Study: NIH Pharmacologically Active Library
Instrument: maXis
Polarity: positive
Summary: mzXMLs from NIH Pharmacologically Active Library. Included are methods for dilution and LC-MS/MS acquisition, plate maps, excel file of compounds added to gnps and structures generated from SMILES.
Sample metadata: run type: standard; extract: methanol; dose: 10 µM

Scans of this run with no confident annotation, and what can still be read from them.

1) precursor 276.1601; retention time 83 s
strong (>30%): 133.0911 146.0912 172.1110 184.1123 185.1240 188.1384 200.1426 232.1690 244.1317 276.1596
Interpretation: Tentative composition C16H22NO3+. Estimated probability 0.82.
Peak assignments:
  172.1110 C12H14N+
  184.1123 C13H14N+ loss of C3H8O3
  200.1426 C14H18N+ loss of C2H4O3
  232.1690 C15H22NO+ loss of CO2
  244.1317 C15H18NO2+ loss of CH4O
  276.1596 precursor

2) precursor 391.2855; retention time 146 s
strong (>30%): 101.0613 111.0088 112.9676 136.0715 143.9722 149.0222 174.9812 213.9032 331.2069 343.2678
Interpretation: Tentative composition C24H39O4+. This scan alone may not settle the call. Much of the strong signal is not assigned to this ion.

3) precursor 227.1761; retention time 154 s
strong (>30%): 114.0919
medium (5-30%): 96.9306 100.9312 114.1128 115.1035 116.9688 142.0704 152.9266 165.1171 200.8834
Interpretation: The ion is C12H23N2O2+. This scan alone may not settle the call. Much of the strong signal is not assigned to this ion.

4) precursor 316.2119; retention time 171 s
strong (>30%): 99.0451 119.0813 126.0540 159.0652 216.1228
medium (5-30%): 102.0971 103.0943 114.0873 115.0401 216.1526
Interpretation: Tentative composition C16H30NO5+. Estimated probability 0.58.
Chance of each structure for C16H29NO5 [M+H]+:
  COC(=O)CCC(=O)OCCN1C(C)(C)CC(O)CC1(C)C (0.14)
  COC(=O)CCC(=O)OCCN1C(C)(C)CCC(O)C1(C)C (0.06)
  other (0.80)
Peak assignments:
  99.0451 C5H7O2+
  115.0401 C5H7O3+
  126.0540 C6H8NO2+
  159.0652 C7H11O4+
  216.1228 C10H18NO4+

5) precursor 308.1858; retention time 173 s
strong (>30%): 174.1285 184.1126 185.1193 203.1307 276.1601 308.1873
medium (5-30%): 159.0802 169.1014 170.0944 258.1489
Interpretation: Tentative composition C17H26NO4+. Estimated probability 0.60.
Peak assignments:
  159.0802 C11H11O+
  169.1014 C13H13+
  174.1285 C12H16N+
  258.1489 C16H20NO2+ loss of CH6O2
  276.1601 C16H22NO3+ loss of CH4O
  308.1873 precursor

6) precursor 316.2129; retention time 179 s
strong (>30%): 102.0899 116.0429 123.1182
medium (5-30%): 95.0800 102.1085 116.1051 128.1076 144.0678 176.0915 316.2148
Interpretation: Tentative composition C16H30NO5+. This scan alone may not settle the call. Estimated probability 0.87.
Peak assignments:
  102.0899 C5H12NO+
  116.1051 C6H14NO+
  123.1182 C9H15+
  128.1076 C7H14NO+
  176.0915 C7H14NO4+

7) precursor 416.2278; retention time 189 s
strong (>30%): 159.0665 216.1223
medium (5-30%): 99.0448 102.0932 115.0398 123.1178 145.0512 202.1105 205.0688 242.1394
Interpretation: C20H34NO8+; most likely C20H33NO8 as [M+H]+. No structure assigned. This scan alone may not settle the call. Estimated probability 0.87.
Chance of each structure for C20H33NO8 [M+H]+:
  COC(=O)CCC(=O)OCCN1C(C)(C)CC(OC(=O)CCC(=O)O)CC1(C)C (in silico) (0.14)
  other (0.86)
Peak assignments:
  99.0448 C5H7O2+
  115.0398 C5H7O3+
  123.1178 C9H15+
  159.0665 C7H11O4+
  205.0688 C8H13O6+
  216.1223 C10H18NO4+
  242.1394 C12H20NO4+

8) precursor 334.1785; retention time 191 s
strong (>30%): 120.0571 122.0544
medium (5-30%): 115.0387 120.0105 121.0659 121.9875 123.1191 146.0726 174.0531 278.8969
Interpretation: [M+Na]+ of C20H25NO2; best candidate, uncertain: Adiphenine, CCN(CC)CCOC(=O)C(c1ccccc1)c1ccccc1. Another ion of the same compound would help confirm this. Estimated probability 0.54.
Peak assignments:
  121.0659 C8H9O+

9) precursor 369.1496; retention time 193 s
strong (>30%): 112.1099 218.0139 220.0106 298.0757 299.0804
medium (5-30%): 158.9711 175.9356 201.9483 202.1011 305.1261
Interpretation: [M+H]+ of C19H26Cl2N2O; best candidate, uncertain: CN(C(=O)Cc1ccc(Cl)c(Cl)c1)C1CCCCC1N1CCCC1. Much of the strong signal is not assigned to this ion.

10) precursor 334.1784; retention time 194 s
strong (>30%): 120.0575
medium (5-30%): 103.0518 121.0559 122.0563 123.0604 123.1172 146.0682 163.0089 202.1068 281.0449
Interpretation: [M+Na]+ of C20H25NO2; best candidate, uncertain: Adiphenine, CCN(CC)CCOC(=O)C(c1ccccc1)c1ccccc1. Another ion of the same compound would help confirm this. Estimated probability 0.55.
Peak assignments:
  122.0563 C5H9NNaO+
  123.1172 C9H15+

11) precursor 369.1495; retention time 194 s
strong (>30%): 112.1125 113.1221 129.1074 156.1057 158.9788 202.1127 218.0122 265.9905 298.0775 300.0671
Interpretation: [M+H]+ of C19H26Cl2N2O; best candidate, uncertain: CN(C(=O)Cc1ccc(Cl)c(Cl)c1)C1CCCCC1N1CCCC1. Much of the strong signal is not assigned to this ion.

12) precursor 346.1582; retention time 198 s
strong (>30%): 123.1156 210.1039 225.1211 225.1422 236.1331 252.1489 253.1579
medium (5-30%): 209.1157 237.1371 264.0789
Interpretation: [M+H]+ of C18H23N3O2S, probably CCS(=O)(=O)Nc1cccc(C(=C2CCCCC2)c2c[nH]cn2)c1. Estimated probability 0.83.
Chance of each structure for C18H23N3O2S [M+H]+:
  CCS(=O)(=O)Nc1cccc(C(=C2CCCCC2)c2c[nH]cn2)c1 (0.83)
  other (0.17)
Peak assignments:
  123.1156 C9H15+
  225.1422 C12H21N2S+
  237.1371 C16H17N2+
  252.1489 C16H18N3+ loss of C2H6O2S
  264.0789 C12H14N3O2S+ loss of C6H10

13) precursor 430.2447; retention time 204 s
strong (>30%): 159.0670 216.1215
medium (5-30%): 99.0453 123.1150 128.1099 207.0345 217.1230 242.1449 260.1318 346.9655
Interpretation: [M+H]+ of C21H35NO8, probably COC(=O)CCC(=O)OCCN1C(C)(C)CC(OC(=O)CCC(=O)OC)CC1(C)C. This scan alone may not settle the call. Estimated probability 0.73.
Chance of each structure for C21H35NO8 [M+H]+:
  COC(=O)CCC(=O)OCCN1C(C)(C)CC(OC(=O)CCC(=O)OC)CC1(C)C (0.73)
  other (0.27)
Peak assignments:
  99.0453 C5H7O2+
  123.1150 C9H15+
  216.1215 C10H18NO4+

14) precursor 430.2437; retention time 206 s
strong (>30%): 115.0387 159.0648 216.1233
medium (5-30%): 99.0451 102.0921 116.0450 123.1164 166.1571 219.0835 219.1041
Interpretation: [M+H]+ of C21H35NO8, probably COC(=O)CCC(=O)OCCN1C(C)(C)CC(OC(=O)CCC(=O)OC)CC1(C)C. This scan alone may not settle the call. Estimated probability 0.73.
Chance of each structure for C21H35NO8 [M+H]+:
  COC(=O)CCC(=O)OCCN1C(C)(C)CC(OC(=O)CCC(=O)OC)CC1(C)C (0.73)
  other (0.27)
Peak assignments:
  99.0451 C5H7O2+
  102.0921 C5H12NO+
  115.0387 C5H7O3+
  123.1164 C9H15+
  159.0648 C7H11O4+
  166.1571 C11H20N+
  216.1233 C10H18NO4+
  219.0835 C9H15O6+

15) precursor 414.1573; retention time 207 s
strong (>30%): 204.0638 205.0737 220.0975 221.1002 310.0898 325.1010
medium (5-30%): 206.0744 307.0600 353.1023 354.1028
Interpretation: [M+H]+ of C22H23NO7; best candidate, uncertain: Noscapine, COc1ccc2c(c1OC)C(=O)OC2C1c2c(cc3c(c2OC)OCO3)CCN1C. Estimated probability 0.57.
Chance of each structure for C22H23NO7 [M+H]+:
  Noscapine, COc1ccc2c(c1OC)C(=O)OC2C1c2c(cc3c(c2OC)OCO3)CCN1C (0.57)
  COc1ccc2c(c1OC)C(C1c3c(cc4c(c3OC)OCO4)CCN1C)OC2=O (0.12)
  COc1cc2c(cc1OC)C(C1c3c(cc4c(c3OC)OCO4)CCN1C)OC2=O (0.07)
  other (0.24)
Peak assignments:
  204.0638 C11H10NO3+
  220.0975 C12H14NO3+
  310.0898 C14H16NO7+
  353.1023 C20H17O6+ loss of C2H7NO
